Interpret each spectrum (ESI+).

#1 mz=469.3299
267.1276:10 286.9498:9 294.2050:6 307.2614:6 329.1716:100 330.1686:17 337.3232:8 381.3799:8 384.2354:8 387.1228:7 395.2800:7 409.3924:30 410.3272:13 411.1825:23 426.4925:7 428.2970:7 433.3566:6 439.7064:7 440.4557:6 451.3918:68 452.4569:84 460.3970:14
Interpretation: Best ion formula, uncertain: C28H46NaO4+. Observed at 86.8 min.

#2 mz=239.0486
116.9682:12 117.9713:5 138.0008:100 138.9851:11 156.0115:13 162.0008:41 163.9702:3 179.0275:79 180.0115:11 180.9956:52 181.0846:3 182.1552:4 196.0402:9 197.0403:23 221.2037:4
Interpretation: Neutral losses: C2H4O2 to 179.0275. Formula candidates: C10H11N2O3S+, score 0.81. Top candidate: [M+H]+ of C10H10N2O3S. Under C10H11N2O3S+: main product ions: 180.9956 C8H5O3S+, 180.0115 C8H6NO2S+, 179.0275 C8H7N2OS+, 156.0115 C6H6NO2S+, 138.0008 C6H4NOS+. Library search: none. Observed at 87.0 min.

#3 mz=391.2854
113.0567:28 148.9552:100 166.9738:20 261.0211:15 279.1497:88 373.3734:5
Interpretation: Best ion formula, uncertain: C24H39O4+. This scan alone may not settle the call. Much of the strong signal is not assigned to this ion. Observed at 87.2 min.

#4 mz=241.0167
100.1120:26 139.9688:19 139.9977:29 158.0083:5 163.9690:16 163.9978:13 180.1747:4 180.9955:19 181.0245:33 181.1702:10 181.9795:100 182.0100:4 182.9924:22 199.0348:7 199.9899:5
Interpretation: Likely calcium adduct ion: CaC4H13N2O5S+. Estimated probability 0.69. Observed at 87.4 min.

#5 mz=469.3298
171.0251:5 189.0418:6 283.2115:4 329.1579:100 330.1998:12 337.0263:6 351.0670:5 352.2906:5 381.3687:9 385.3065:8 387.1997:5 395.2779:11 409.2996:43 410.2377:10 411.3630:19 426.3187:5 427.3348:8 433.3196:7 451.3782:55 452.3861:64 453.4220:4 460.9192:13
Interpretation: Best ion formula, uncertain: C28H46NaO4+. This ion alone may not settle the call. Observed at 87.8 min.

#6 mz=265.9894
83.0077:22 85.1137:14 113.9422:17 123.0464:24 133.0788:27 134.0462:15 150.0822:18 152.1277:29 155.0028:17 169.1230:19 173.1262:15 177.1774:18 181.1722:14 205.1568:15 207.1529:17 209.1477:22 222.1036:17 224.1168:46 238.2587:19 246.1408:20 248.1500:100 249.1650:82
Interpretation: Reads as inorganic or metal-containing ion. This scan alone may not settle the call. Estimated probability 0.78. Observed at 87.8 min.

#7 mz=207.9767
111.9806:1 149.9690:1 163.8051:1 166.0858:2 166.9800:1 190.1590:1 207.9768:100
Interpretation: Reads as inorganic or metal-containing ion. Estimated probability 0.65. Observed at 88.3 min.

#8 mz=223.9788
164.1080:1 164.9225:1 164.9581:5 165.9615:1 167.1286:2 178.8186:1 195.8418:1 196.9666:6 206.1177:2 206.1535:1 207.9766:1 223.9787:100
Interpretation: Reads as inorganic or metal-containing ion. Estimated probability 0.80. Observed at 89.1 min.

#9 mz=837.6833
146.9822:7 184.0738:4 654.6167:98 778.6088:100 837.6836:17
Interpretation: Probably SM 42:1;O2, C47H95N2O6P, as [M+Na]+. Estimated probability 0.80. Observed at 89.2 min.
Peak formulas, by exact mass: 146.9822 = C2H5NaO4P+ | 778.6088 = C44H86NNaO6P+ (C3H9N lost) | 837.6836 = C47H95N2NaO6P+ (precursor)

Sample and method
Species: Homo sapiens
MS platform: LTQ Orbitrap Velos
Treatment: icMERS-CoV infection
Material: primary lung fibroblasts
Method: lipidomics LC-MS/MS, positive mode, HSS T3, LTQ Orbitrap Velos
Time: 48 h
Study: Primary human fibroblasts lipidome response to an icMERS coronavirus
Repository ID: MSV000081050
